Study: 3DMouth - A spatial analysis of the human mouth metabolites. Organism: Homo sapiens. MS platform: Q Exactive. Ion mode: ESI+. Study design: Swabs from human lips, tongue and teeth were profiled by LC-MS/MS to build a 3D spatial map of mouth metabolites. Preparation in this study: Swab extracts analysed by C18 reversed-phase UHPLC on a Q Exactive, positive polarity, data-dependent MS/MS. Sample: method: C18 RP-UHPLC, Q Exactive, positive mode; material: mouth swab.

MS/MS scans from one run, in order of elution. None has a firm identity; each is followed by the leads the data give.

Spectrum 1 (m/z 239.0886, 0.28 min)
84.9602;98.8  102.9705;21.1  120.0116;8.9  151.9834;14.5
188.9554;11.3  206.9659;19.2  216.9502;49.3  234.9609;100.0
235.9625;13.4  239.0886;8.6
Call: The ion is C10H16NaO5+. This ion alone may not settle the call. Much of the strong signal is not assigned to this ion.

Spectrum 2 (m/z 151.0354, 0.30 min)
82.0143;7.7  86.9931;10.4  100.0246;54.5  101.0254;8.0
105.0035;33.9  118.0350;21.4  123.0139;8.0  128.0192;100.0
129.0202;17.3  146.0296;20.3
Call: Likely magnesium adduct ion: MgC5H7N2O2+. Estimated probability 0.79.

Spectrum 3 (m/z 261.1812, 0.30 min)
100.0760;5.2 [C5H10NO+ loss of C7H15NO3]  112.0759;6.4 [C6H10NO+ loss of C6H15NO3]  114.0915;100.0 [C6H12NO+ loss of C6H13NO3]  115.0944;6.7
132.1019;44.9 [C6H14NO2+ loss of C6H11NO2]  144.1381;25.7 [C8H18NO+ loss of C4H7NO3]  158.1174;40.8 [C8H16NO2+ loss of C4H9NO2]  159.1208;4.6
261.1805;75.7 [C12H25N2O4+ precursor]
Call: Best ion formula, uncertain: C12H25N2O4+. Estimated probability 0.85.

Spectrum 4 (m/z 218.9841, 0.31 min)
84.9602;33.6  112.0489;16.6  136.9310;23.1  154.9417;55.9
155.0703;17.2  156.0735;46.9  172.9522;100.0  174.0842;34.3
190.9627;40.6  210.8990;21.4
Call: Reads as inorganic or metal-containing ion. This scan alone may not settle the call. Estimated probability 0.78.

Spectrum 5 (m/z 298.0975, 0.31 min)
125.1089;8.6  136.0617;100.0 [C5H6N5+ loss of C6H10O3S]  155.1177;7.7 [C8H15N2O+ loss of C3HN3O2S]  156.0420;11.0
182.0578;19.1  182.0949;11.3  214.9625;6.3  256.9043;23.3
258.9377;6.3  274.9149;23.2
Call: Tentatively 5'-methylthioadenosine, CSCC1OC(n2cnc3c(N)ncnc32)C(O)C1O (C11H15N5O3S, [M+H]+). Class: 5'-deoxyribonucleosides. Estimated probability 0.52.
Structure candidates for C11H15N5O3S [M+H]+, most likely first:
52% 5'-methylthioadenosine, CSCC1OC(n2cnc3c(N)ncnc32)C(O)C1O
7% CSC1C(O)C(CO)OC1n1cnc2c(N)ncnc21
41% other

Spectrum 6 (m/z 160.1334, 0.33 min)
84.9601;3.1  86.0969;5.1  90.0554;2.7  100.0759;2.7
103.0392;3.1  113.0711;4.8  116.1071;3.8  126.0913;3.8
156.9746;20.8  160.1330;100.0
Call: The ion is C8H18NO2+. This scan alone may not settle the call.

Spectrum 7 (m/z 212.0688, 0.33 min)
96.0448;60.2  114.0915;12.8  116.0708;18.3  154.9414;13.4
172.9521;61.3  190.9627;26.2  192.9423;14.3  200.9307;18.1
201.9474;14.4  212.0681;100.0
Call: Best ion formula, uncertain: C8H15KNO3+. This ion alone may not settle the call.

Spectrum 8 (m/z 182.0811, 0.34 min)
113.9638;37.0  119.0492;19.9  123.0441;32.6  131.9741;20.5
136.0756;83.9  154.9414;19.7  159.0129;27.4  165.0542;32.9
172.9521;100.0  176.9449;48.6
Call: The ion is C9H12NO3+. Much of the strong signal is not assigned to this ion.

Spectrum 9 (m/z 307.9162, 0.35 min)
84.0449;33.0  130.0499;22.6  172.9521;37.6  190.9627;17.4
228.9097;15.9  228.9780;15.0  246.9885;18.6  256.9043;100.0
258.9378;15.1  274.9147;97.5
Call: Small ions: 84.0449 C4H6NO+.

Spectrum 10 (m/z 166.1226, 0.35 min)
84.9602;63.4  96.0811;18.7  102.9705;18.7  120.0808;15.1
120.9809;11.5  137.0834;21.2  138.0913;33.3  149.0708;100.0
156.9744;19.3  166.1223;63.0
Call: The ion is C10H16NO+. Much of the strong signal is not assigned to this ion.

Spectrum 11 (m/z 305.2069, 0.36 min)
84.0449;5.3 [C4H6NO+]  130.0499;4.3 [C5H8NO3+ loss of C9H21NO2]  172.9521;12.7  174.1124;100.0 [C8H16NO3+ loss of C6H13NO2]
175.1159;10.5  190.9627;5.8
Call: Best ion formula, uncertain: C14H29N2O5+. Estimated probability 0.55.

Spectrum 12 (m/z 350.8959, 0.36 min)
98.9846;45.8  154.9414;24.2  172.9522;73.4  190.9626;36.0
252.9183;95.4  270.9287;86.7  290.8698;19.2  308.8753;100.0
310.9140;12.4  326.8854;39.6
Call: Reads as inorganic or metal-containing ion. Estimated probability 0.80.

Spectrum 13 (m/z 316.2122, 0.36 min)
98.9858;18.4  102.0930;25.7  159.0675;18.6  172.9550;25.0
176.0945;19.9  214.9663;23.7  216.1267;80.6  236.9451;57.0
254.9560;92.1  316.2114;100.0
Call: The ion is C16H30NO5+. This scan alone may not settle the call. Much of the strong signal is not assigned to this ion.

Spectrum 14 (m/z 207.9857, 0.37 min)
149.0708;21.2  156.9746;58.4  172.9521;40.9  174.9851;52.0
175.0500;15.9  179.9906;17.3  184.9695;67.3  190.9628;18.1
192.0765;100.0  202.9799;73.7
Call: Reads as inorganic or metal-containing ion. Estimated probability 0.80.

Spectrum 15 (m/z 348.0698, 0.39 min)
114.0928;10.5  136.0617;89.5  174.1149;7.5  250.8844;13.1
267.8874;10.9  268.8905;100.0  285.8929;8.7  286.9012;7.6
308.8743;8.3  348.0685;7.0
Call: Tentatively adenosine 5'-monophosphate, Nc1ncnc2c1ncn2C1OC(COP(=O)(O)O)C(O)C1O (C10H14N5O7P, [M+H]+). Much of the strong signal is not assigned to this ion.

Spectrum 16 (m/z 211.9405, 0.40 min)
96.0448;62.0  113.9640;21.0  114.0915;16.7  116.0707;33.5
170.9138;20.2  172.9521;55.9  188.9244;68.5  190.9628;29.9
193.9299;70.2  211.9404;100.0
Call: Likely iron adduct ion: FeC3H7NO4Cl+. This scan alone may not settle the call. Estimated probability 0.85.

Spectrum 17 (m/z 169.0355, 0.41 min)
98.0353;3.0 [C3H4N3O+ loss of C2HNO2]  116.9664;1.7  126.0299;10.1 [C4H4N3O2+ loss of HNCO]  130.9818;2.7
141.0406;29.9 [C4H5N4O2+ loss of CO]  142.0453;1.2  144.9973;4.8  146.9933;3.0
152.0090;8.1  169.0355;100.0 [C5H5N4O3+ precursor]
Call: Tentatively Uric acid, O=c1[nH]c(=O)c2[nH]c(O)nc2[nH]1 (C5H4N4O3, [M+H]+). Class: Imidazopyrimidines. This scan alone may not settle the call. Estimated probability 0.58.
Structure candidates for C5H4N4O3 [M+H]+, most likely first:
58% Uric acid, O=c1[nH]c(=O)c2[nH]c(O)nc2[nH]1
11% 2,4-dihydro-1H-pyrazolo[4,3-d]pyrimidine-3,5,7-trione, O=c1[nH]c(=O)c2[nH][nH]c(=O)c2[nH]1
31% other

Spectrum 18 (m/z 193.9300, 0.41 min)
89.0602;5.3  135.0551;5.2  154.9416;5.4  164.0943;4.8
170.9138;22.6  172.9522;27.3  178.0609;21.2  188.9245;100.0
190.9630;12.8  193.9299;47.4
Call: Likely iron adduct ion: FeC3H5NO3Cl+. Estimated probability 0.96.

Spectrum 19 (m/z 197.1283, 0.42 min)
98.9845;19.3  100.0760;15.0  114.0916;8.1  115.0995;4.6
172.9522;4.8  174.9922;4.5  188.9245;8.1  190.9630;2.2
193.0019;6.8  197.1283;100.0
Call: Best ion formula, uncertain: C10H17N2O2+.

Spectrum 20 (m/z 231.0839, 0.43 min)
84.0457;2.9 [C4H6NO+ loss of C5H6N3NaO]  86.0978;3.1  100.0771;3.7 [C5H10NO+ loss of C4H2N3NaO]  110.0714;7.4 [C5H8N3+ loss of C4H4NNaO2]
120.0808;6.3 [C8H10N+ loss of CH2N3NaO2]  130.0865;5.2  171.0650;5.1 [C7H8N4Na+ loss of C2H4O2]  214.0615;3.9
215.0850;5.2  231.0847;100.0 [C9H12N4NaO2+ precursor]
Call: Best ion formula, uncertain: C9H12N4NaO2+. This ion alone may not settle the call. Estimated probability 0.50.

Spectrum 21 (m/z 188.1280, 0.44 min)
84.0457;12.0 [C4H6NO+ loss of C5H12O2]  84.0813;54.2 [C5H10N+ loss of C4H8O3]  85.0288;14.1 [C4H5O2+ loss of C5H13NO]  86.0968;11.0 [C5H12N+ loss of C4H6O3]
88.0220;11.1  100.0760;28.9 [C5H10NO+ loss of C4H8O2]  126.0913;100.0 [C7H12NO+ loss of C2H6O2]  130.0500;30.8 [C5H8NO3+ loss of C4H10]
171.0574;61.5  188.1281;97.6 [C9H18NO3+ precursor]
Call: Best ion formula, uncertain: C9H18NO3+. Estimated probability 0.82.

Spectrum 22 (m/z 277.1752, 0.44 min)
84.0449;38.7 [C4H6NO+ loss of C8H19NO4]  100.0760;41.6 [C5H10NO+ loss of C7H15NO4]  104.0531;34.9  130.0499;24.7 [C5H8NO3+ loss of C7H17NO2]
130.0863;39.8 [C6H12NO2+ loss of C6H13NO3]  133.0317;33.9  148.0604;14.5 [C5H10NO4+ loss of C7H15NO]  150.0582;52.1
174.1123;61.1 [C8H16NO3+ loss of C4H9NO2]  277.1753;100.0 [C12H25N2O5+ precursor]
Call: Likely formula C12H24N2O5 ([M+H]+, ion C12H25N2O5+). Class: Oxazinanes. This scan alone may not settle the call. Estimated probability 0.86.
Structure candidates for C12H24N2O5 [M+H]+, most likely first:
13% [O-][N+]1(CCOCC[N+]2([O-])CCOCC2)CCOCC1 (in silico)
3% 4-[2-(2-morpholin-4-yloxyethoxy)ethoxy]morpholine, C(CON1CCOCC1)OCCON1CCOCC1
84% other

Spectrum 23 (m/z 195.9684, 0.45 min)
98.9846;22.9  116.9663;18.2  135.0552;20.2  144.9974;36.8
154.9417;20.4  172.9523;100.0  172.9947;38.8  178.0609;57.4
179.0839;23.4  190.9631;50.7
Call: Reads as inorganic or metal-containing ion. This scan alone may not settle the call. Estimated probability 0.78.

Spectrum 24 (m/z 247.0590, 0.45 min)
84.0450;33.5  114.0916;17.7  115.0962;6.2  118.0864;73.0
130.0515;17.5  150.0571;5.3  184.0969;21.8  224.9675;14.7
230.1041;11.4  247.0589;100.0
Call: Best ion formula, uncertain: C9H12KN4O2+. This ion alone may not settle the call.

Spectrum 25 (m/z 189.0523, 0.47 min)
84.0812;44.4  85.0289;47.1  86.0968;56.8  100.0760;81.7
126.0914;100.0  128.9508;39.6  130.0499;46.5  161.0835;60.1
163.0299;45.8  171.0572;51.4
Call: Small ions: 130.0499 C5H8NO3+, 85.0289 C4H5O2+, 84.0812 C5H10N+.

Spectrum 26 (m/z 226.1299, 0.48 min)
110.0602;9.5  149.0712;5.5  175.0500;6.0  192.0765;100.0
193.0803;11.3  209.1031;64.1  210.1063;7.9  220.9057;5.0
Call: Best ion formula, uncertain: C9H16N5O2+. Much of the strong signal is not assigned to this ion.

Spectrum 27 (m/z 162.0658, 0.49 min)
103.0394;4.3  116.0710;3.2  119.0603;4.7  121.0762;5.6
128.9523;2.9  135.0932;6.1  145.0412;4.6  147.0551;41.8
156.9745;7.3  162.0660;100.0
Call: The ion is C8H8N3O+. This scan alone may not settle the call.

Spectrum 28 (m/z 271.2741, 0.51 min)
123.0917;14.1  156.1746;100.0 [C10H22N+ loss of C6H13NO]  157.1780;13.1
Call: Likely formula C16H34N2O ([M+H]+, ion C16H35N2O+). Class: Carboxylic acids and derivatives. Estimated probability 0.86.

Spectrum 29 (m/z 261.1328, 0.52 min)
83.0496;10.7 [C5H7O+ loss of C8H10N4O]  111.0442;20.0 [C6H7O2+ loss of C7H10N4]  114.0916;54.5 [C6H12NO+ loss of C7H5N3O]  129.0551;9.8
132.1020;11.4  155.0701;100.0  156.0735;11.1  158.1174;20.9
173.0808;28.7  261.1362;47.5 [C13H17N4O2+ precursor]
Call: Best ion formula, uncertain: C13H17N4O2+. May be an in-source fragment. Estimated probability 0.80.

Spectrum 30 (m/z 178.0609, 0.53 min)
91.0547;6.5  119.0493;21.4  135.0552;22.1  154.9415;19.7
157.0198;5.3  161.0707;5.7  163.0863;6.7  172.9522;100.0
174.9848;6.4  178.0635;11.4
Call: The ion is C8H8N3O2+. Much of the strong signal is not assigned to this ion.

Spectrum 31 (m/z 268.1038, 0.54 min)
127.0867;17.0 [C6H11N2O+ loss of C4H3N3O3]  136.0617;100.0 [C5H6N5+ protonated adenine]  137.0459;8.1 [C5H5N4O+ loss of C5H9NO3]  137.0661;5.9
155.0813;10.9  268.1041;8.7 [C10H14N5O4+ precursor]
Call: Likely Adenosine, Nc1ncnc2c1ncn2C1OC(CO)C(O)C1O (C10H13N5O4, [M+H]+). Class: Purine nucleosides. Estimated probability 0.90.
Structure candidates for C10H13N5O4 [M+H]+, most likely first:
90% Adenosine, Nc1ncnc2c1ncn2C1OC(CO)C(O)C1O
10% other

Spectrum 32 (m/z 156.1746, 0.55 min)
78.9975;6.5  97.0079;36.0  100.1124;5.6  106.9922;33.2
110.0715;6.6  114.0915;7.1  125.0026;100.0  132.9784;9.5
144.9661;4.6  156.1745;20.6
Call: The ion is C10H22N+. Much of the strong signal is not assigned to this ion.

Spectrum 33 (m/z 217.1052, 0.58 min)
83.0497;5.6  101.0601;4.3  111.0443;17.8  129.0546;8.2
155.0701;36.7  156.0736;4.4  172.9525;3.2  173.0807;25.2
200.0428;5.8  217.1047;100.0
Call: Candidate ion formulas, none certain: C10H17O5+ (66% of fragment height).

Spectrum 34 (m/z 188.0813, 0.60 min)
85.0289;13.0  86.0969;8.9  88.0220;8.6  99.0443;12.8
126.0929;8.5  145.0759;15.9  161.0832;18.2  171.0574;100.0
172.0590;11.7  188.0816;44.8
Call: The ion is C10H10N3O+. This scan alone may not settle the call.
